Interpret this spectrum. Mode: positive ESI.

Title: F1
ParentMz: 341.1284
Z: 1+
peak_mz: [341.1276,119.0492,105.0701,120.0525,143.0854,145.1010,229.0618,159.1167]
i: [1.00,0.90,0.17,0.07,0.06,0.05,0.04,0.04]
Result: Fragments with one fitting formula: 145.1010 C11H13+, 143.0854 C11H11+, 105.0701 C8H9+. Retention time: 79 s. CE 30.

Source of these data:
Organism: Cricetulus griseus
MS platform: Thermo Q Exactive Orbitrap
Run details: material: Golgi membrane from CHO cells; extract: acidified chloroform/methanol (1:2); chromatography: Reversed phase; ACQUITY BEH C8 column (2.1 × 100 mm, 1.7 µm); Golgi membrane sample
Dataset: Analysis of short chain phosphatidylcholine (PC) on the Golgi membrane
